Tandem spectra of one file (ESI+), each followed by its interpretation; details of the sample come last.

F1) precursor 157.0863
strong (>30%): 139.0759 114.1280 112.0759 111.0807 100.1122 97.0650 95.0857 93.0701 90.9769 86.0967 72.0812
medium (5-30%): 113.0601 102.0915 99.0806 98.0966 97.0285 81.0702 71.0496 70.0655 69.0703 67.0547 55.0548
Losses from the precursor: H2O to 139.0759, CH2O2 to 111.0807, C2H4O2 to 97.0650, CH2O2 + H2O to 93.0701. Low-mass fragments fit 139.0759 C8H11O2+, 113.0601 C6H9O2+, 112.0759 C6H10NO+, 111.0807 C7H11O+, 99.0806 C6H11O+, 97.0650 C6H9O+, 97.0285 C5H5O2+, 95.0857 C7H11+, 93.0701 C7H9+, 81.0702 C6H9+, 71.0496 C4H7O+, 69.0703 C5H9+, 67.0547 C5H7+, 55.0548 C4H7+. Retention time: 0.1 min.

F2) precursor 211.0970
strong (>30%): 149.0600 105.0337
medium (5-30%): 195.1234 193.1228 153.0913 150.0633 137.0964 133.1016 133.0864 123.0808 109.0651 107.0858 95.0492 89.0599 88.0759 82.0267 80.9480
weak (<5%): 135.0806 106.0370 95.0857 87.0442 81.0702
C11H15O4+; most likely C11H14O4 as [M+H]+. No structure assigned. Confidence 0.79. Retention time: 0.1 min.
Peak formulas, by exact mass: 89.0599: C4H9O2+; 95.0492: C6H7O+; 95.0857: C7H11+; 105.0337: C7H5O+; 107.0858: C8H11+; 109.0651: C7H9O+; 133.1016: C10H13+ (CH2O4 lost); 137.0964: C9H13O+ (C2H2O3 lost); 149.0600: C9H9O2+ (C2H6O2 lost); 153.0913: C9H13O2+ (C2H2O2 lost)
Structure candidates for C11H14O4 [M+H]+, most likely first: 2-(2-Hydroxyethoxy)ethyl benzoate, O=C(OCCOCCO)c1ccccc1: 0.20; other: 0.80

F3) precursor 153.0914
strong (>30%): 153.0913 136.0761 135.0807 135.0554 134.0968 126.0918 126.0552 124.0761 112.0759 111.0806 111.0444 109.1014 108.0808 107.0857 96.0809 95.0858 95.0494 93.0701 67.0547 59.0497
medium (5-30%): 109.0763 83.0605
Losses from the precursor: H2O to 135.0807, C2H2O to 111.0806, CH2O2 to 107.0857, C2H4O2 to 93.0701. Low-mass fragments fit 135.0807 C9H11O+, 124.0761 C7H10NO+, 112.0759 C6H10NO+, 111.0806 C7H11O+, 111.0444 C6H7O2+, 109.1014 C8H13+, 109.0763 C6H9N2+, 108.0808 C7H10N+, 107.0857 C8H11+, 96.0809 C6H10N+, 95.0858 C7H11+, 95.0494 C6H7O+, 93.0701 C7H9+, 83.0605 C4H7N2+, 67.0547 C5H7+, 59.0497 C3H7O+. Retention time: 0.1 min.

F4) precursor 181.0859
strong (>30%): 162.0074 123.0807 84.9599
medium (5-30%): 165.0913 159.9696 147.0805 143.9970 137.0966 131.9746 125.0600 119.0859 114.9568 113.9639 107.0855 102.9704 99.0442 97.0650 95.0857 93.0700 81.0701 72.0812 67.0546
C10H13O3+; most likely C10H12O3 as [M+H]+. No structure assigned. Some main peaks are unassigned, so the spectrum may be mixed. Retention time: 0.3 min.

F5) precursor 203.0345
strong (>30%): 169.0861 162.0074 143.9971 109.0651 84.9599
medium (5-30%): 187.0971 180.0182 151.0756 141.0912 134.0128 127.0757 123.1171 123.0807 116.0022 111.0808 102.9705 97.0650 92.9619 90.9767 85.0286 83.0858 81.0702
Probably not a sample metabolite as such: calcium adduct ion, CaC5H11N2O4+. Confidence 0.59. Retention time: 0.3 min.

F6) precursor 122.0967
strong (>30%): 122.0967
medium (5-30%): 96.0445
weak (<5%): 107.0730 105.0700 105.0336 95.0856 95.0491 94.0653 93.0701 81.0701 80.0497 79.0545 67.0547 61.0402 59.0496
Ion formula C8H12N+; adduct and structure open. Confidence 0.95. Retention time: 0.8 min.
Peak formulas, by exact mass: 67.0547: C5H7+ (C3H5N lost); 79.0545: C6H7+ (C2H5N lost); 80.0497: C5H6N+ (C3H6 lost); 81.0701: C6H9+ (C2H3N lost); 93.0701: C7H9+ (CH3N lost); 94.0653: C6H8N+ (C2H4 lost); 95.0856: C7H11+ (HCN lost); 105.0700: C8H9+ (NH3 lost); 122.0967: C8H12N+ precursor

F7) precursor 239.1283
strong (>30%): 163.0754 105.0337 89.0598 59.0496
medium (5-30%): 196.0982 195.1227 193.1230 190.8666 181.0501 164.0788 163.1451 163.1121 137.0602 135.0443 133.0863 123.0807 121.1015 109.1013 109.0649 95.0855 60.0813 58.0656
Ion formula probably C13H19O4+. This spectrum alone may not be enough to confirm it. Confidence 0.72. Retention time: 0.8 min.
Peak formulas, by exact mass: 59.0496: C3H7O+; 89.0598: C4H9O2+; 95.0855: C7H11+; 105.0337: C7H5O+; 109.0649: C7H9O+; 109.1013: C8H13+; 121.1015: C9H13+; 133.0863: C6H13O3+; 135.0443: C8H7O2+; 137.0602: C8H9O2+; 163.0754: C10H11O2+ (C3H8O2 lost); 163.1121: C11H15O+ (C2H4O3 lost); 181.0501: C9H9O4+ (C4H10 lost); 193.1230: C12H17O2+ (CH2O2 lost)

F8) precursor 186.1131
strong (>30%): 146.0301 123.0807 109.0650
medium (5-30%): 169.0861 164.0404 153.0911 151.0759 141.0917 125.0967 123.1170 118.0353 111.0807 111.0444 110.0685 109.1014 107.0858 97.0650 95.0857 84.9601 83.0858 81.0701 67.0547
C9H16NO3+; most likely C9H12O3 as [M+NH4]+. No structure assigned. Confidence 0.86. Retention time: 0.9 min.
Peak formulas, by exact mass: 67.0547: C5H7+; 81.0701: C6H9+; 83.0858: C6H11+; 95.0857: C7H11+ (C2H5NO3 lost); 97.0650: C6H9O+ (C3H7NO2 lost); 107.0858: C8H11+ (CH5NO3 lost); 109.0650: C7H9O+ (C2H7NO2 lost); 109.1014: C8H13+ (CH3NO3 lost); 111.0444: C6H7O2+ (C3H9NO lost); 111.0807: C7H11O+ (C2H5NO2 lost); 125.0967: C8H13O+ (CH3NO2 lost); 141.0917: C8H13O2+ (CH3NO lost); 151.0759: C9H11O2+ (H2O + NH3 lost); 169.0861: C9H13O3+ (NH3 lost)

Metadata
Instrument: Q Exactive
Run type: blank
Dataset: U19 T1000 Serum Untargeted Metabolomics
Accession: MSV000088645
